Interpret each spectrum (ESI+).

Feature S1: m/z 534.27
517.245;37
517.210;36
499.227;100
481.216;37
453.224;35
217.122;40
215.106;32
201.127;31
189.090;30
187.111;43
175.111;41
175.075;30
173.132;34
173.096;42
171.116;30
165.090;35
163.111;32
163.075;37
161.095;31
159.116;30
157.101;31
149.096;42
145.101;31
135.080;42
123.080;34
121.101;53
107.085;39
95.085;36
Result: Low-mass fragments fit 173.132 C13H17+, 171.116 C13H15+, 163.111 C11H15O+, 159.116 C12H15+, 157.101 C12H13+, 149.096 C10H13O+, 145.101 C11H13+, 135.080 C9H11O+, 123.080 C8H11O+, 121.101 C9H13+, 107.085 C8H11+, 95.085 C7H11+. No confident formula. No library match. Retention time: 458 s.

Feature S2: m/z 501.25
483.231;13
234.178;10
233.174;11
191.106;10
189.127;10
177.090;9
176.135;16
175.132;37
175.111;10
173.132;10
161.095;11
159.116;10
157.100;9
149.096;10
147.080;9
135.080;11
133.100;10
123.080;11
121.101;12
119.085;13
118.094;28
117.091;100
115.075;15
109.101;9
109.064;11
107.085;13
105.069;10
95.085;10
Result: Low-mass fragments fit 173.132 C13H17+, 159.116 C12H15+, 157.100 C12H13+, 149.096 C10H13O+, 135.080 C9H11O+, 133.100 C10H13+, 123.080 C8H11O+, 121.101 C9H13+, 119.085 C9H11+, 117.091 C6H13O2+, 115.075 C6H11O2+, 109.101 C8H13+, 109.064 C7H9O+, 107.085 C8H11+, 105.069 C8H9+, 95.085 C7H11+. No confident formula. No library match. Retention time: 461 s.

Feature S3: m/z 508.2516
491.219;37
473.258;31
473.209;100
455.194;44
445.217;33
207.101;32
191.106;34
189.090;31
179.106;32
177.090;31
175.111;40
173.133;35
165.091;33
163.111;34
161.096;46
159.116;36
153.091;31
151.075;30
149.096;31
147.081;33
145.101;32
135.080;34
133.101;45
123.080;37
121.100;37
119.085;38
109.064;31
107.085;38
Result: Low-mass fragments fit 165.091 C10H13O2+, 163.111 C11H15O+, 159.116 C12H15+, 153.091 C9H13O2+, 151.075 C9H11O2+, 149.096 C10H13O+, 145.101 C11H13+, 135.080 C9H11O+, 133.101 C10H13+, 123.080 C8H11O+, 121.100 C9H13+, 119.085 C9H11+, 109.064 C7H9O+, 107.085 C8H11+. No confident formula. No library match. Retention time: 463 s.

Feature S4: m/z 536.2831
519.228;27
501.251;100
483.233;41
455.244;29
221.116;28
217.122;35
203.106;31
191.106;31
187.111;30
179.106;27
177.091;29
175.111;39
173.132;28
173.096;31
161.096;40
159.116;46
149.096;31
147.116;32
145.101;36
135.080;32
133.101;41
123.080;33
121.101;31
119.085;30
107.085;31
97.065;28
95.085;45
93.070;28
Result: Low-mass fragments fit 173.132 C13H17+, 159.116 C12H15+, 149.096 C10H13O+, 147.116 C11H15+, 145.101 C11H13+, 135.080 C9H11O+, 133.101 C10H13+, 123.080 C8H11O+, 121.101 C9H13+, 119.085 C9H11+, 107.085 C8H11+, 97.065 C6H9O+, 95.085 C7H11+, 93.070 C7H9+. No confident formula. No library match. Retention time: 470 s.

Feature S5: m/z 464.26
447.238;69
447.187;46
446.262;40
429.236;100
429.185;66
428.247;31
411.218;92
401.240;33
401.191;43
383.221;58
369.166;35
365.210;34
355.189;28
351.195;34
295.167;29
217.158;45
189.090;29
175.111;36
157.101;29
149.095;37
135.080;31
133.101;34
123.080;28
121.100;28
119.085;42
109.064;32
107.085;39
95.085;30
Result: Low-mass fragments fit 157.101 C12H13+, 149.095 C10H13O+, 135.080 C9H11O+, 133.101 C10H13+, 123.080 C8H11O+, 121.100 C9H13+, 119.085 C9H11+, 109.064 C7H9O+, 107.085 C8H11+, 95.085 C7H11+. No confident formula. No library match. Retention time: 473 s.

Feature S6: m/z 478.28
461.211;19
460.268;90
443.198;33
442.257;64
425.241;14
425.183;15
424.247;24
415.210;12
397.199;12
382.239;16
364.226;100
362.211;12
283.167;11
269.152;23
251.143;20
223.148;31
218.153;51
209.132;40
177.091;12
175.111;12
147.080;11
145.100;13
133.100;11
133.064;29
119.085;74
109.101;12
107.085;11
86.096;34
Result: Low-mass fragments fit 145.100 C11H13+, 133.100 C10H13+, 119.085 C9H11+, 109.101 C8H13+, 107.085 C8H11+, 86.096 C5H12N+. Commonly read as 86.096 (leucine or isoleucine immonium), though other structures fit. No confident formula. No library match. Retention time: 478 s.

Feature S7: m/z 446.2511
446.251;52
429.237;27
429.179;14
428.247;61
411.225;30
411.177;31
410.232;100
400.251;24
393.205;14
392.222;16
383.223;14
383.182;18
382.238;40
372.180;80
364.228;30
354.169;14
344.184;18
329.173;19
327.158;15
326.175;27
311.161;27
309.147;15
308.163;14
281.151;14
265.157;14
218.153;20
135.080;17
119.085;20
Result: Low-mass fragments fit 135.080 C9H11O+, 119.085 C9H11+. No confident formula. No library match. Retention time: 479 s.

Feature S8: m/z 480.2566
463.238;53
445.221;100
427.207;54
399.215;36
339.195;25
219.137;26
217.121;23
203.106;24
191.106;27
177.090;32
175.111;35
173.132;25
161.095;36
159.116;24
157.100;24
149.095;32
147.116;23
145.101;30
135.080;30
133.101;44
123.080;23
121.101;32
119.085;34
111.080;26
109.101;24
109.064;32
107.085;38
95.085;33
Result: Low-mass fragments fit 173.132 C13H17+, 159.116 C12H15+, 157.100 C12H13+, 149.095 C10H13O+, 147.116 C11H15+, 145.101 C11H13+, 135.080 C9H11O+, 133.101 C10H13+, 123.080 C8H11O+, 121.101 C9H13+, 119.085 C9H11+, 111.080 C7H11O+, 109.101 C8H13+, 109.064 C7H9O+, 107.085 C8H11+, 95.085 C7H11+. No confident formula. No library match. Retention time: 481 s.

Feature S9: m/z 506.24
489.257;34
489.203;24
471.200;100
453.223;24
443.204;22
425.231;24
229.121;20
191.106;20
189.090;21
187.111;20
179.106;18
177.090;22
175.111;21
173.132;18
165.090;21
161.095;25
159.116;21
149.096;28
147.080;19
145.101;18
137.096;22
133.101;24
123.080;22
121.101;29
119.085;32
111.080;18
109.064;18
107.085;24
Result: Low-mass fragments fit 173.132 C13H17+, 165.090 C10H13O2+, 159.116 C12H15+, 149.096 C10H13O+, 145.101 C11H13+, 137.096 C9H13O+, 133.101 C10H13+, 123.080 C8H11O+, 121.101 C9H13+, 119.085 C9H11+, 111.080 C7H11O+, 109.064 C7H9O+, 107.085 C8H11+. No confident formula. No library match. Retention time: 488 s.

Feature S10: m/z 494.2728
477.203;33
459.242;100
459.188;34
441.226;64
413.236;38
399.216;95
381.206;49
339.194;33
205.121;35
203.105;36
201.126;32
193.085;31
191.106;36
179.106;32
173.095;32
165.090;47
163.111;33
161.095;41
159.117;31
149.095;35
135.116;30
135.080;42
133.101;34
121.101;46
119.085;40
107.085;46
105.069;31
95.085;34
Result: Low-mass fragments fit 163.111 C11H15O+, 159.117 C12H15+, 149.095 C10H13O+, 135.116 C10H15+, 135.080 C9H11O+, 133.101 C10H13+, 121.101 C9H13+, 119.085 C9H11+, 107.085 C8H11+, 105.069 C8H9+, 95.085 C7H11+. No confident formula. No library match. Retention time: 489 s.

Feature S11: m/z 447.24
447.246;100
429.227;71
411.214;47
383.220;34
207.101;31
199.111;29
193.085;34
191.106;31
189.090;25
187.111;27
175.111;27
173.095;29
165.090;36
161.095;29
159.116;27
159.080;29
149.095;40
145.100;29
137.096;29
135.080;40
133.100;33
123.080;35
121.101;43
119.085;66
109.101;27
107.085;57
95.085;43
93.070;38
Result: Low-mass fragments fit 165.090 C10H13O2+, 159.116 C12H15+, 149.095 C10H13O+, 145.100 C11H13+, 137.096 C9H13O+, 135.080 C9H11O+, 133.100 C10H13+, 123.080 C8H11O+, 121.101 C9H13+, 119.085 C9H11+, 109.101 C8H13+, 107.085 C8H11+, 95.085 C7H11+, 93.070 C7H9+. No confident formula. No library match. Retention time: 492 s.

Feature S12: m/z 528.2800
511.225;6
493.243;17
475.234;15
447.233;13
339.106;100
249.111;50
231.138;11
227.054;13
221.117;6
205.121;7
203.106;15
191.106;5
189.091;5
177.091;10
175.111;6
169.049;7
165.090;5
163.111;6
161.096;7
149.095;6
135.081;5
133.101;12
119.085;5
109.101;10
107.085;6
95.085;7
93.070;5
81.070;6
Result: Low-mass fragments fit 169.049 C8H9O4+, 163.111 C11H15O+, 149.095 C10H13O+, 133.101 C10H13+, 119.085 C9H11+, 109.101 C8H13+, 107.085 C8H11+, 95.085 C7H11+, 93.070 C7H9+, 81.070 C6H9+. No confident formula. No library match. Retention time: 497 s.

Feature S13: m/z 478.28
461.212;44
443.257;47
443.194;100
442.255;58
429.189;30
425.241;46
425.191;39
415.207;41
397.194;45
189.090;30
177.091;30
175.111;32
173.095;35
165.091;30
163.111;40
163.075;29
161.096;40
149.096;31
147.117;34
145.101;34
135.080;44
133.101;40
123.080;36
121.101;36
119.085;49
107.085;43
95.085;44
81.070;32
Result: Low-mass fragments fit 165.091 C10H13O2+, 163.111 C11H15O+, 149.096 C10H13O+, 147.117 C11H15+, 145.101 C11H13+, 135.080 C9H11O+, 133.101 C10H13+, 123.080 C8H11O+, 121.101 C9H13+, 119.085 C9H11+, 107.085 C8H11+, 95.085 C7H11+, 81.070 C6H9+. No confident formula. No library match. Retention time: 499 s.

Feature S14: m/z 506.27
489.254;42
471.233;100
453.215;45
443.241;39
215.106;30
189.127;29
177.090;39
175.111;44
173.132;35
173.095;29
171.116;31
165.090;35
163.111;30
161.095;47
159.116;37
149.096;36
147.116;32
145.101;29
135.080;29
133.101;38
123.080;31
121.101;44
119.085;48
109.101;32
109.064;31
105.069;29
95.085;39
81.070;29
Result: Low-mass fragments fit 173.132 C13H17+, 171.116 C13H15+, 165.090 C10H13O2+, 163.111 C11H15O+, 159.116 C12H15+, 149.096 C10H13O+, 147.116 C11H15+, 145.101 C11H13+, 135.080 C9H11O+, 133.101 C10H13+, 123.080 C8H11O+, 121.101 C9H13+, 119.085 C9H11+, 109.101 C8H13+, 109.064 C7H9O+, 105.069 C8H9+, 95.085 C7H11+, 81.070 C6H9+. No confident formula. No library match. Retention time: 505 s.

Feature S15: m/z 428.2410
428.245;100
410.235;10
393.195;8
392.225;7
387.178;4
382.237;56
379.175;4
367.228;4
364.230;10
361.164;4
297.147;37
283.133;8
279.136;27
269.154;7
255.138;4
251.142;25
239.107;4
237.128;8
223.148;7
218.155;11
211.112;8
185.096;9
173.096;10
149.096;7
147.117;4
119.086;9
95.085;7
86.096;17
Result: Low-mass fragments fit 119.086 C9H11+, 95.085 C7H11+, 86.096 C5H12N+. Commonly read as 86.096 (leucine or isoleucine immonium), though other structures fit. No confident formula. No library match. Retention time: 505 s.

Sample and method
Source given for the study: environmental samples
MS platform: Q Exactive
Setting: Amazon rain-forest soil
Extract: solid phase extraction (PPL), methanol
Method: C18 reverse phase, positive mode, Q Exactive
Material: soil dissolved organic matter
Study: Soil DOM
